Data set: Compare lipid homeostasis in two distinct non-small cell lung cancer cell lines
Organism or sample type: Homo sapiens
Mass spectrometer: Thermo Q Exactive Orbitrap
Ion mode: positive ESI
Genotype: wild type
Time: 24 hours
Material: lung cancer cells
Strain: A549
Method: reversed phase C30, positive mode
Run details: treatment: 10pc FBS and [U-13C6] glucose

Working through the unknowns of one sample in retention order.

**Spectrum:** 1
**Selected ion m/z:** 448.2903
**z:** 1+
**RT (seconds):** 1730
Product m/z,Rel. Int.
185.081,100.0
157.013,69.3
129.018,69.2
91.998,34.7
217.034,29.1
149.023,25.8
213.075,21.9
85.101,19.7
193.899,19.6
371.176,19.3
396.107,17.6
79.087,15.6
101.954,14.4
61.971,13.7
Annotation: Tentative composition C22H42NO8+. Confidence 0.54.
Peak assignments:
  217.034 C8H9O7+
  213.075 C10H13O5+
  185.081 C9H13O4+
  157.013 C6H5O5+
  149.023 C8H5O3+
  129.018 C5H5O4+
  91.998 CH2NO4+
  85.101 C6H13+

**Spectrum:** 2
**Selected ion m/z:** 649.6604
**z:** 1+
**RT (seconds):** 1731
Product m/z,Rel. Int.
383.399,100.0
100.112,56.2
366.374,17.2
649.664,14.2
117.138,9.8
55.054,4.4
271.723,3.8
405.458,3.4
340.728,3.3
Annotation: Tentatively N-[6-(octadecanoylamino)hexyl]octadecanamide, CCCCCCCCCCCCCCCCCC(=O)NCCCCCCNC(=O)CCCCCCCCCCCCCCCCC or a related isomer (C42H84N2O2, [M+H]+). Likely class: Fatty Acyls. Confidence 0.52.
Peak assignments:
  649.664 precursor
  383.399 C24H51N2O+
  366.374 C24H48NO+
  117.138 C6H17N2+
  100.112 C6H14N+
  55.054 C4H7+
Candidates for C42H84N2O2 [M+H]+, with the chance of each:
  N-[6-(octadecanoylamino)hexyl]octadecanamide, CCCCCCCCCCCCCCCCCC(=O)NCCCCCCNC(=O)CCCCCCCCCCCCCCCCC: 0.37
  other: 0.63

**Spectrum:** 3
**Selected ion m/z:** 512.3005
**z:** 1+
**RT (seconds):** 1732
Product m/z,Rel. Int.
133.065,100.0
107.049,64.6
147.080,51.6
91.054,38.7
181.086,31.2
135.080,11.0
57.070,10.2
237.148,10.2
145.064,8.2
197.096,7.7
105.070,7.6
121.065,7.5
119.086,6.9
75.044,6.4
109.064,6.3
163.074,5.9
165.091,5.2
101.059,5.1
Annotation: Tentative composition C30H42NO6+. Confidence 0.66.
Peak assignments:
  237.148 C14H21O3+
  197.096 C14H13O+
  181.086 C10H13O3+
  165.091 C10H13O2+
  163.074 C10H11O2+
  147.080 C10H11O+
  145.064 C10H9O+
  135.080 C9H11O+
  133.065 C9H9O+
  121.065 C8H9O+
  119.086 C9H11+
  109.064 C7H9O+
  107.049 C7H7O+
  105.070 C8H9+
  101.059 C5H9O2+
  91.054 C7H7+
  75.044 C3H7O2+
  57.070 C4H9+

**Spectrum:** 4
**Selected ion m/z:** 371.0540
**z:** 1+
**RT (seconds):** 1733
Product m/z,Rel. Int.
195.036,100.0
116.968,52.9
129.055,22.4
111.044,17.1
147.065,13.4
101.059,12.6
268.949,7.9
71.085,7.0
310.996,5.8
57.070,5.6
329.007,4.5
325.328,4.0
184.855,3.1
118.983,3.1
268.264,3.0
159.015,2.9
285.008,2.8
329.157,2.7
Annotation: Likely metal adduct ion. Confidence 0.78.

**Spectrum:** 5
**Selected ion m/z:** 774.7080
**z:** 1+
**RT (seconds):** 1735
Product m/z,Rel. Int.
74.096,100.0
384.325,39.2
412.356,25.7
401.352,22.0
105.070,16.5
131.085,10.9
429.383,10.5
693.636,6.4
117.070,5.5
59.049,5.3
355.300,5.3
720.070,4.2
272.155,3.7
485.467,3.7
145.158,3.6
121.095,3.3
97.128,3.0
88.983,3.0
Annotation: Low-mass fragments fit 131.085 C10H11+, 117.070 C9H9+, 105.070 C8H9+, 74.096 C4H12N+, 59.049 C3H7O+.

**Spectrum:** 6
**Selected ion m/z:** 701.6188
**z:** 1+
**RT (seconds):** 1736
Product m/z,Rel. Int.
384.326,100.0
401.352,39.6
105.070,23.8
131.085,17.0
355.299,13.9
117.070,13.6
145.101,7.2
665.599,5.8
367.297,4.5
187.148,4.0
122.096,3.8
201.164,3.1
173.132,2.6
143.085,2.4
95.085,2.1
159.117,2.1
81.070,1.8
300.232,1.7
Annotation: Tentatively CCCCCCC(O)CCCCCCCCCCC(=O)NCc1cccc(CNC(=O)CCCCCCCCCCC(O)CCCCCC)c1 or a related isomer (C44H80N2O4, [M+H]+). Likely class: Fatty Acyls. Confidence 0.54.
Peak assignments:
  665.599 C44H77N2O2+ (2 H2O lost)
  401.352 C26H45N2O+
  384.326 C26H42NO+
  355.299 C25H39O+
  145.101 C11H13+
  131.085 C10H11+
  117.070 C9H9+
  105.070 C8H9+
Candidates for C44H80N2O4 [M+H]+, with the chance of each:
  CCCCCCC(O)CCCCCCCCCCC(=O)NCc1cccc(CNC(=O)CCCCCCCCCCC(O)CCCCCC)c1: 0.54
  other: 0.46

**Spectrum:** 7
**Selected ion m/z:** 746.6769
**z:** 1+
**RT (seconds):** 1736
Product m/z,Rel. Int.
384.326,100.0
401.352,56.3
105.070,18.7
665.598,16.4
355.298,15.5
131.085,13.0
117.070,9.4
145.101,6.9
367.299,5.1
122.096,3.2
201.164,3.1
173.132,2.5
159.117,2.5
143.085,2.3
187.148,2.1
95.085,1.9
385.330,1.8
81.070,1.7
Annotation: Formula candidates: C46H88N3O4+ (100% of fragment height). Low-mass fragments fit 145.101 C11H13+, 131.085 C10H11+, 117.070 C9H9+, 105.070 C8H9+.

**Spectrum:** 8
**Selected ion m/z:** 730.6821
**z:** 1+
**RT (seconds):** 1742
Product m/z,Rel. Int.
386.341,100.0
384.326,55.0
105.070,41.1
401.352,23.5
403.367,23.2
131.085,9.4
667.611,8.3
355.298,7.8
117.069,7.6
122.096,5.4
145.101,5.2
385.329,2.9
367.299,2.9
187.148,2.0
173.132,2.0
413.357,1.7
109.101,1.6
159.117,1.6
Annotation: Formula candidates: C46H88N3O3+ (98% of fragment height). Low-mass fragments fit 145.101 C11H13+, 131.085 C10H11+, 122.096 C8H12N+, 117.069 C9H9+, 105.070 C8H9+.

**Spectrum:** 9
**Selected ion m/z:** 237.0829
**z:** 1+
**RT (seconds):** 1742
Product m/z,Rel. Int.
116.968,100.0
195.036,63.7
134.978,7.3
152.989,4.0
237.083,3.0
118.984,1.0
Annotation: Likely calcium adduct ion: CaC8H21O3S+. Confidence 0.93.

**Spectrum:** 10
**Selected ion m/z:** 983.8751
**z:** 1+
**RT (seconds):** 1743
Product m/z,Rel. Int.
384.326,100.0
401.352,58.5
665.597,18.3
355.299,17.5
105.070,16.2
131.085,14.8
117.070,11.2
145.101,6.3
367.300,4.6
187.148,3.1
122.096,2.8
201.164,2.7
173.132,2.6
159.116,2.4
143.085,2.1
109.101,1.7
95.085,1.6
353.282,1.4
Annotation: Low-mass fragments fit 145.101 C11H13+, 131.085 C10H11+, 117.070 C9H9+, 105.070 C8H9+.

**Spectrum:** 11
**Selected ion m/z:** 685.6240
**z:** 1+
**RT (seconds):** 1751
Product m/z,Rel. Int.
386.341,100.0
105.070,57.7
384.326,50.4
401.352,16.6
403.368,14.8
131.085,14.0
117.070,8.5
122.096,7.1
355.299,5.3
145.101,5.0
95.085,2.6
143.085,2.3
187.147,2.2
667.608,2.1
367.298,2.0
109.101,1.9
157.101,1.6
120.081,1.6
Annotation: Tentative composition C44H81N2O3+. Confidence 0.67.
Peak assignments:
  403.368 C26H47N2O+
  401.352 C26H45N2O+
  386.341 C26H44NO+
  384.326 C26H42NO+
  355.299 C25H39O+
  145.101 C11H13+
  131.085 C10H11+
  122.096 C8H12N+
  117.070 C9H9+
  105.070 C8H9+
Candidates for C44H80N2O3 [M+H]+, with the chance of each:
  CCCCCCCCCCCCCCCCCC(=O)NCc1cccc(CNC(=O)CCCCCCCCCCC(O)CCCCCC)c1: 0.15
  CCCCCCCCCCCCCCCCCC(=O)NCc1ccc(CNC(=O)CCCCCCCCCCC(O)CCCCCC)cc1 (in silico): 0.04
  other: 0.81

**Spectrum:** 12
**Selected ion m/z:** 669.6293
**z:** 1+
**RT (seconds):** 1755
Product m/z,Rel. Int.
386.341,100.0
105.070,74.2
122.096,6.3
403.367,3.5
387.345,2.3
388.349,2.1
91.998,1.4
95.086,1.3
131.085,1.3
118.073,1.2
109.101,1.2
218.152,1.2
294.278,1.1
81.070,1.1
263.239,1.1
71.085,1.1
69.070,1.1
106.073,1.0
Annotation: Tentatively CCCCCCCCCCCCCCCCCC(=O)NCc1cccc(CNC(=O)CCCCCCCCCCCCCCCCC)c1 or a related isomer (C44H80N2O2, [M+H]+). Confidence 0.62.
Peak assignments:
  386.341 C26H44NO+
  122.096 C8H12N+
  105.070 C8H9+
Candidates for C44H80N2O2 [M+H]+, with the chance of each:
  CCCCCCCCCCCCCCCCCC(=O)NCc1cccc(CNC(=O)CCCCCCCCCCCCCCCCC)c1: 0.62
  other: 0.38

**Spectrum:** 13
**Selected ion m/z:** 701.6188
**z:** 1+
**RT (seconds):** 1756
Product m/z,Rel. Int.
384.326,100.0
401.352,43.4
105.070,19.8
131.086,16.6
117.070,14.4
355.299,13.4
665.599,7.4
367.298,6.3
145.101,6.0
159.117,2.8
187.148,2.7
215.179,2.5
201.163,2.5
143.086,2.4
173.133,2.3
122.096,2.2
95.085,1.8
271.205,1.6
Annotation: Tentatively CCCCCCC(O)CCCCCCCCCCC(=O)NCc1cccc(CNC(=O)CCCCCCCCCCC(O)CCCCCC)c1 or a related isomer (C44H80N2O4, [M+H]+). Likely class: Fatty Acyls. Confidence 0.54.
Peak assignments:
  665.599 C44H77N2O2+ (2 H2O lost)
  401.352 C26H45N2O+
  384.326 C26H42NO+
  367.298 C26H39O+
  355.299 C25H39O+
  145.101 C11H13+
  131.086 C10H11+
  117.070 C9H9+
  105.070 C8H9+
Candidates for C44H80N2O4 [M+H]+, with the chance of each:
  CCCCCCC(O)CCCCCCCCCCC(=O)NCc1cccc(CNC(=O)CCCCCCCCCCC(O)CCCCCC)c1: 0.54
  other: 0.46

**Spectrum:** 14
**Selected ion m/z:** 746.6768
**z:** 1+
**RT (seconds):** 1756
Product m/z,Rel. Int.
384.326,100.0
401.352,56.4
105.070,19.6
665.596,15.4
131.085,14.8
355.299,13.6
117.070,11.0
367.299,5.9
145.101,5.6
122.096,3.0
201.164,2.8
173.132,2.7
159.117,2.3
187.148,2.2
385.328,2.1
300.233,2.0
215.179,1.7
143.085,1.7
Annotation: Formula candidates: C46H88N3O4+ (100% of fragment height). Low-mass fragments fit 145.101 C11H13+, 131.085 C10H11+, 117.070 C9H9+, 105.070 C8H9+.

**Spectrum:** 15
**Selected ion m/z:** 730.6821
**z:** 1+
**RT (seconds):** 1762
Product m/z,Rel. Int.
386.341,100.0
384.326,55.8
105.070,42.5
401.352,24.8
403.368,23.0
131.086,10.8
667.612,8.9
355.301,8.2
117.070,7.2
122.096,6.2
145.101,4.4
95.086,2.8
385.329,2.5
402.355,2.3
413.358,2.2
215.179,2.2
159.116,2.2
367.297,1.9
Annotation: Formula candidates: C46H88N3O3+ (95% of fragment height). Low-mass fragments fit 131.086 C10H11+, 122.096 C8H12N+, 117.070 C9H9+, 105.070 C8H9+.

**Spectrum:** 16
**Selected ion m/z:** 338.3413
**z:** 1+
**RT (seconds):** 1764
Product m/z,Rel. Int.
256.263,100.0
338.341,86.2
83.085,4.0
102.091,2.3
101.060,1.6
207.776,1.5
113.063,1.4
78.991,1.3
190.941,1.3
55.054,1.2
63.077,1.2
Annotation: [M+H]+ of C22H43NO; probably N-cyclohexylhexadecanamide, CCCCCCCCCCCCCCCC(=O)NC1CCCCC1 or a near isomer. Likely class: Fatty Acyls. Confidence 0.73.
Peak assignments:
  338.341 precursor
  256.263 C16H34NO+ (C6H10 lost)
Candidates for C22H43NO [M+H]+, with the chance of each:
  N-cyclohexylhexadecanamide, CCCCCCCCCCCCCCCC(=O)NC1CCCCC1: 0.73
  other: 0.27

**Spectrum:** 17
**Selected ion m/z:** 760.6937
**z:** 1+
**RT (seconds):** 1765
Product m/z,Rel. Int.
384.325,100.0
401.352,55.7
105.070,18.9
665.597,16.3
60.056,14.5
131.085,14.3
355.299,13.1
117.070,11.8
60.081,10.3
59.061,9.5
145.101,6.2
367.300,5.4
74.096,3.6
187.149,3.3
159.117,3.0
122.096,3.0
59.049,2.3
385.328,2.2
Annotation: Low-mass fragments fit 145.101 C11H13+, 131.085 C10H11+, 117.070 C9H9+, 105.070 C8H9+, 60.081 C3H10N+, 59.061 C2H7N2+.

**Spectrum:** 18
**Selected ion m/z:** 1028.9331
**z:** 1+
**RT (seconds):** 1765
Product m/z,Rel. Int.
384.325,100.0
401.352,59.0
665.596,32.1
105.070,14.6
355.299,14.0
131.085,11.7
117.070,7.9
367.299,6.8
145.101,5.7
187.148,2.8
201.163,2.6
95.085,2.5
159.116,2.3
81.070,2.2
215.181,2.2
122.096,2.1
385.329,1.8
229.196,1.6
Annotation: Low-mass fragments fit 145.101 C11H13+, 131.085 C10H11+, 117.070 C9H9+, 105.070 C8H9+.

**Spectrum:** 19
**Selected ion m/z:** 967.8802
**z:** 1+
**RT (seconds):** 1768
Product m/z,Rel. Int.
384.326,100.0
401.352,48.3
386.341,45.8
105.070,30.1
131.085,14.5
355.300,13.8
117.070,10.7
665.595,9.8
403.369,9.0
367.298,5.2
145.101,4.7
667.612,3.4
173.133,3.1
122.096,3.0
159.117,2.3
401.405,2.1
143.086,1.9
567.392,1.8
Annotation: Low-mass fragments fit 131.085 C10H11+, 117.070 C9H9+, 105.070 C8H9+.

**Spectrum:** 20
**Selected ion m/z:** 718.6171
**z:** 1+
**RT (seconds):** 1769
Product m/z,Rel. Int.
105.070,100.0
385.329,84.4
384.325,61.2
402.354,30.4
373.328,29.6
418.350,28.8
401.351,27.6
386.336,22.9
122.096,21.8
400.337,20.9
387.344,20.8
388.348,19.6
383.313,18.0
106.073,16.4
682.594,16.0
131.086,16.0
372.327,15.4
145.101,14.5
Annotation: Mass differences fit 2 H2O to 682.594. Low-mass fragments fit 145.101 C11H13+, 131.086 C10H11+, 122.096 C8H12N+, 105.070 C8H9+.

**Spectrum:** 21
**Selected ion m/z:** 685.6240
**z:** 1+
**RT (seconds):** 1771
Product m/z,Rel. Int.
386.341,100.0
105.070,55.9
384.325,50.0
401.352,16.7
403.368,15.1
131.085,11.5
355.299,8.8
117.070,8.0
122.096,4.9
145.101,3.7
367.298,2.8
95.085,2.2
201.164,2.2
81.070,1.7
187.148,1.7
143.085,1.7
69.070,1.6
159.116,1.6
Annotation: C44H81N2O3+; most likely C44H80N2O3 as [M+H]+. No structure assigned. Likely class: Fatty Acyls. Confidence 0.83.
Peak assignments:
  403.368 C26H47N2O+
  401.352 C26H45N2O+
  386.341 C26H44NO+
  384.325 C26H42NO+
  355.299 C25H39O+
  131.085 C10H11+
  122.096 C8H12N+
  117.070 C9H9+
  105.070 C8H9+
Candidates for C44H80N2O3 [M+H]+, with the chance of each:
  CCCCCCCCCCCCCCCCCC(=O)NCc1cccc(CNC(=O)CCCCCCCCCCC(O)CCCCCC)c1: 0.30
  other: 0.70

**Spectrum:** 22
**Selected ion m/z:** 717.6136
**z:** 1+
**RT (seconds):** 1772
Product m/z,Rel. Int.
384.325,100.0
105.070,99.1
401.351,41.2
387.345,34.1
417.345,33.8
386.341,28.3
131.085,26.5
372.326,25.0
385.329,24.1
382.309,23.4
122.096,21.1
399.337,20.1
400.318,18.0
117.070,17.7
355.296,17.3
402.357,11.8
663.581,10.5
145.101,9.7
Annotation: Formula candidates: C44H81N2O5+ (97% of fragment height). Mass differences fit 3 H2O to 663.581. Low-mass fragments fit 145.101 C11H13+, 131.085 C10H11+, 122.096 C8H12N+, 117.070 C9H9+, 105.070 C8H9+.

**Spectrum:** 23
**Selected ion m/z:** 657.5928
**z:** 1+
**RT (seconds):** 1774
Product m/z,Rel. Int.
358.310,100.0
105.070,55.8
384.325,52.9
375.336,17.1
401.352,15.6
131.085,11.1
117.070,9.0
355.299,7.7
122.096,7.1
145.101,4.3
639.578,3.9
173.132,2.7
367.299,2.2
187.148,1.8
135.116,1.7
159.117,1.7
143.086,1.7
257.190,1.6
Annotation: Tentative composition C42H77N2O3+. Confidence 0.65.
Peak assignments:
  401.352 C26H45N2O+
  384.325 C26H42NO+
  375.336 C24H43N2O+
  358.310 C24H40NO+
  355.299 C25H39O+
  145.101 C11H13+
  131.085 C10H11+
  122.096 C8H12N+
  117.070 C9H9+
  105.070 C8H9+

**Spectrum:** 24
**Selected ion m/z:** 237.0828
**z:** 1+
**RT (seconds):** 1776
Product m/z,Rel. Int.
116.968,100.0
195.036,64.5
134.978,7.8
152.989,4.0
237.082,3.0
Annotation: Likely calcium adduct ion: CaC8H21O3S+. Confidence 0.93.

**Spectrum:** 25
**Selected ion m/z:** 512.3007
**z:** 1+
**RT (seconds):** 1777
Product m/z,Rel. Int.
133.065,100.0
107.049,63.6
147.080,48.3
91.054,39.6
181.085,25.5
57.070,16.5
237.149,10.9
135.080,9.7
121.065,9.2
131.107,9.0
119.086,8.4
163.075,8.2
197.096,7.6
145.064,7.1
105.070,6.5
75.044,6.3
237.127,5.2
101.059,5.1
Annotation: Tentative composition C30H42NO6+. Confidence 0.66.
Peak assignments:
  237.149 C14H21O3+
  237.127 C17H17O+
  197.096 C14H13O+
  181.085 C10H13O3+
  163.075 C10H11O2+
  147.080 C10H11O+
  145.064 C10H9O+
  135.080 C9H11O+
  133.065 C9H9O+
  131.107 C7H15O2+
  121.065 C8H9O+
  119.086 C9H11+
  107.049 C7H7O+
  105.070 C8H9+
  101.059 C5H9O2+
  91.054 C7H7+
  75.044 C3H7O2+
  57.070 C4H9+
